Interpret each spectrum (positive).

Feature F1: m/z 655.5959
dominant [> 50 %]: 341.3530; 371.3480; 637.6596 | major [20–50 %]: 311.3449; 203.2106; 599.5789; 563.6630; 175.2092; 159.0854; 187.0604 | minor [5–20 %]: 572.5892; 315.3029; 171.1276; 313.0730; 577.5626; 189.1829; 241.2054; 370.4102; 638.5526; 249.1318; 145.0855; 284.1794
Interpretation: Tentative composition C39H79N2O5+. This scan alone may not settle the call. Elutes at 63.5 min.

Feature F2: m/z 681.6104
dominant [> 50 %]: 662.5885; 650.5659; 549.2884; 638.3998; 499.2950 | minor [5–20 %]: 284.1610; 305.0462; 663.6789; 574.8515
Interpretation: Tentative composition C41H81N2O5+. This scan alone may not settle the call. Elutes at 63.6 min.

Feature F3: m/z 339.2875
dominant [> 50 %]: 339.2886 [C21H39O3+ precursor] | minor [5–20 %]: 95.0854 [C7H11+]; 121.1009 [C9H13+]; 135.1165 [C10H15+]; 97.1010 [C7H13+]; 109.1009 [C8H13+]; 265.2518 [C18H33O+ (loss of C3H6O2)]; 149.1321 [C11H17+]; 247.2413 [C18H31+ (loss of C3H8O3)] | trace [≤ 5 %]: 111.1167 [C8H15+]; 107.0853 [C8H11+]; 93.0697 [C7H9+]; 123.1165 [C9H15+]; 163.1476 [C12H19+]; 139.1114 [C9H15O+]; 111.0803 [C7H11O+]; 97.0646 [C6H9O+]; 125.0958 [C8H13O+]; 153.1273 [C10H17O+]; 177.1634 [C13H21+]; 151.1478 [C11H19+]; 165.1633 [C12H21+]
Interpretation: C21H39O3+; most likely C21H40O4 as [M+H-H2O]+. No structure assigned. Estimated probability 0.84. Elutes at 63.6 min.

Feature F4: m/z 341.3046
dominant [> 50 %]: 341.3039 [C21H41O3+ precursor] | minor [5–20 %]: 95.0854 [C7H11+]; 285.2780 [C18H37O2+ (loss of C3H4O)]; 109.1010 [C8H13+]; 97.1010 [C7H13+]; 123.1165 [C9H15+] | trace [≤ 5 %]: 111.1167 [C8H15+]; 324.9857; 137.1321 [C10H17+]; 267.2675 [C18H35O+ (loss of C3H6O2)]; 103.0751 [C5H11O2+]; 135.1166 [C10H15+]; 249.2576 [C18H33+ (loss of C3H8O3)]; 151.1477 [C11H19+]; 121.1009 [C9H13+]; 117.0907 [C6H13O2+]; 125.1322 [C9H17+]; 139.1112 [C9H15O+]; 125.0961 [C8H13O+]; 149.1318 [C11H17+]
Interpretation: Probably MG 18:0, C21H42O4, as [M+H-H2O]+. Estimated probability 0.83. Elutes at 63.6 min.

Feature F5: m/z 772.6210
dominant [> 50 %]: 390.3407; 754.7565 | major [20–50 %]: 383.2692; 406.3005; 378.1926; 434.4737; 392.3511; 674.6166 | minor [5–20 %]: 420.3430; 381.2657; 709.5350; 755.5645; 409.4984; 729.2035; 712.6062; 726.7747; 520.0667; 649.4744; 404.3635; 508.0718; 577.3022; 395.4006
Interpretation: Ion formula C44H87NO7P+; adduct and structure open. This scan alone may not settle the call. Elutes at 63.7 min.

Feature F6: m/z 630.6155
dominant [> 50 %]: 264.2679 [C18H34N+] | major [20–50 %]: 282.2784 [C18H36NO+] | minor [5–20 %]: 252.2679 [C17H34N+]
Interpretation: Tentatively the lipid Cer 42:2;O2 (C42H81NO3, [M+H-H2O]+). Estimated probability 0.51. Elutes at 63.7 min.

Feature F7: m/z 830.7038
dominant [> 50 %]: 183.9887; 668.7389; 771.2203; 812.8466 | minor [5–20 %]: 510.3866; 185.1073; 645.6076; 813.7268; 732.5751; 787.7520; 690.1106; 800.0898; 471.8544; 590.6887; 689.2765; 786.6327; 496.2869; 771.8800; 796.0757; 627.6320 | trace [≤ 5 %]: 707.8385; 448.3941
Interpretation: Tentative composition C48H96NO9+. This scan alone may not settle the call. Elutes at 63.7 min.

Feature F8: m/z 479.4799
dominant [> 50 %]: 479.4814 [C32H63O2+ precursor]; 425.4345 [C28H57O2+ (loss of C4H6)] | major [20–50 %]: 95.0855 [C7H11+]; 97.1011 [C7H13+]; 109.1010 [C8H13+] | minor [5–20 %]: 123.1166 [C9H15+]; 111.1167 [C8H15+]; 426.4383; 135.1166 [C10H15+]; 139.1114 [C9H15O+]; 149.1323 [C11H17+]; 153.1271 [C10H17O+]; 137.1322 [C10H17+]; 103.0752 [C5H11O2+]; 125.0959 [C8H13O+]; 163.1478 [C12H19+]; 121.1010 [C9H13+]; 167.1428 [C11H19O+]; 125.1323 [C9H17+]; 177.1634 [C13H21+]; 181.1584 [C12H21O+] | trace [≤ 5 %]: 405.4087 [C28H53O+ (loss of C4H10O)]
Interpretation: Tentative composition C32H63O2+. Estimated probability 0.58. Elutes at 63.8 min.

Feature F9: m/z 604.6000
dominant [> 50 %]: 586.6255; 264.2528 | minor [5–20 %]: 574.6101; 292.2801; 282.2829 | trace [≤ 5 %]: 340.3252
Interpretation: Tentative composition C40H78NO2+. This scan alone may not settle the call. Some main peaks are unassigned, so the spectrum may be mixed. Elutes at 63.8 min.

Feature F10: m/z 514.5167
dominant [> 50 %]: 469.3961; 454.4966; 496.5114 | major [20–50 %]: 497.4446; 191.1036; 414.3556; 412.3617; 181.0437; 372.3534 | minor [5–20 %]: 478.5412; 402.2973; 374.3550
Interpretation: Tentative composition C32H68NO3+. This scan alone may not settle the call. Elutes at 63.8 min.

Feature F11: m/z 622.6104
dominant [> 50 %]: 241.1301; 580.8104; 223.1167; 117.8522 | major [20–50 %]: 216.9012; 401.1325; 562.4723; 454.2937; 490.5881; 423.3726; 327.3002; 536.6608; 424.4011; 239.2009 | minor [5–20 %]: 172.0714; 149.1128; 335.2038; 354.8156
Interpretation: Tentative composition C40H80NO3+. This scan alone may not settle the call. Elutes at 63.8 min.

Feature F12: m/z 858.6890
dominant [> 50 %]: 183.9755 | major [20–50 %]: 673.5541 [C39H78O6P+]; 771.4709 | minor [5–20 %]: 651.6161; 815.5551; 760.6776 [C48H90NO5+ (loss of CH7O3P)] | trace [≤ 5 %]: 208.0202 [C2H11NO8P+]
Interpretation: Tentative composition C49H97NO8P+. This scan alone may not settle the call. Estimated probability 0.72. Elutes at 63.8 min.

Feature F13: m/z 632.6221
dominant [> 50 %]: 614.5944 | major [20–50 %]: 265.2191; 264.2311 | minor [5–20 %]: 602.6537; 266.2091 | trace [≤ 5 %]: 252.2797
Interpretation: Tentative composition C42H80NO2+. The selected precursor is its M+2 isotope peak. Elutes at 63.9 min.

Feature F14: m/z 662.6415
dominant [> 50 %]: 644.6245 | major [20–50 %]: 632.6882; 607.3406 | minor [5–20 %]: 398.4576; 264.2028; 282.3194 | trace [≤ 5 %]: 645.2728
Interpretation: Tentative composition C43H84NO3+. Elutes at 63.9 min.

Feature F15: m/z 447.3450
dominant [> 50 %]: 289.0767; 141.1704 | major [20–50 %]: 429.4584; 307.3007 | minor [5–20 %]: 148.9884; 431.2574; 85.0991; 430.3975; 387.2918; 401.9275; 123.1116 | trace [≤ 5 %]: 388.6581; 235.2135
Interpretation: Tentative composition C28H47O4+. Some main peaks are unassigned, so the spectrum may be mixed. Elutes at 64.0 min.

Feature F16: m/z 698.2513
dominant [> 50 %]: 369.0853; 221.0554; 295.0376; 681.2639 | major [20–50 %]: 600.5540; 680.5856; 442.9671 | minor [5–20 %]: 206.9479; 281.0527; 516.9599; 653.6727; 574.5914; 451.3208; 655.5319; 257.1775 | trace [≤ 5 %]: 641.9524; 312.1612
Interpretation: Likely siloxane background ion. This scan alone may not settle the call. Estimated probability 0.93. Elutes at 64.0 min.

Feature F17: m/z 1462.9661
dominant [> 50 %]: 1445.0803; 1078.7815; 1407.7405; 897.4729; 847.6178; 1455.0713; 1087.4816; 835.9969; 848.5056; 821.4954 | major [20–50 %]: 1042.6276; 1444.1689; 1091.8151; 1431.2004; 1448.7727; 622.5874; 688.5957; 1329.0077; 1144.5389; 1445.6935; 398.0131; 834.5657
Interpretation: Tentative composition C81H142NO17P2+. Some main peaks are unassigned, so the spectrum may be mixed. Elutes at 64.0 min.

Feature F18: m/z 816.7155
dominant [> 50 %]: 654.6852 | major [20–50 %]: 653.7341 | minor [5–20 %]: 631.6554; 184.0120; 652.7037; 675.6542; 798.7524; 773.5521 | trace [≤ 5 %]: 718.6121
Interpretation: Tentative composition C48H96NO8+. The selected precursor is its M+2 isotope peak. Elutes at 64.1 min.

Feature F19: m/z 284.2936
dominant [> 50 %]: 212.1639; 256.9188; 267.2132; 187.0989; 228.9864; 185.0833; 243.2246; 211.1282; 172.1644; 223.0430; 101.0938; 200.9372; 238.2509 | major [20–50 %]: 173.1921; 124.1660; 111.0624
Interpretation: Tentative composition C18H38NO+. Some main peaks are unassigned, so the spectrum may be mixed. Elutes at 64.1 min.

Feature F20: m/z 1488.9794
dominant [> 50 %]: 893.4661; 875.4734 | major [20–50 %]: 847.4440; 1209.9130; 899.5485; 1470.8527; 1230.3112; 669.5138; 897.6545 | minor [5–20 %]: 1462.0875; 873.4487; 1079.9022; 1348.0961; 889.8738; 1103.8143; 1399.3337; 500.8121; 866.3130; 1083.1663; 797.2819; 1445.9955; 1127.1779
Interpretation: Tentative composition C83H144NO17P2+. This scan alone may not settle the call. Some main peaks are unassigned, so the spectrum may be mixed. Elutes at 64.2 min.

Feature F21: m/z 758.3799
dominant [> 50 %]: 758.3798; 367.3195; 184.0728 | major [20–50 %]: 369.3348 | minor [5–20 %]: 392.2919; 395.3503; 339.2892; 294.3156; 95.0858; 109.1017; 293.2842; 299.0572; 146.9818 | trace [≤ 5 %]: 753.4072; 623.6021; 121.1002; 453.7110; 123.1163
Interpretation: Fragments with one fitting formula: 109.1017 C8H13+, 95.0858 C7H11+. Formula candidates: C51H52NO5+ (79% of fragment height). Elutes at 64.2 min.

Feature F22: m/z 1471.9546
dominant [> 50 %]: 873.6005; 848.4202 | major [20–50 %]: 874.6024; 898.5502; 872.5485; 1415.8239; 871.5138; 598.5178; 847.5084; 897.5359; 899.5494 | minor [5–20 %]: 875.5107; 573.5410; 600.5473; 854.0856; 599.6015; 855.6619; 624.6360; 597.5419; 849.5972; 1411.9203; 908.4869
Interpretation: Tentative composition C83H141O17P2+. This ion alone may not settle the call. Some main peaks are unassigned, so the spectrum may be mixed. Elutes at 64.3 min.

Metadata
Organism: Mus musculus
Acquired on: LTQ Orbitrap Velos
Sample: method: LC-MS/MS lipidomics, positive mode, C18 150 mm; treatment: wild-type West Nile virus; time: 4 days; strain: C57BL/6J; extract: MPLEx chloroform/methanol, lipid phase; material: brain cortex
Project: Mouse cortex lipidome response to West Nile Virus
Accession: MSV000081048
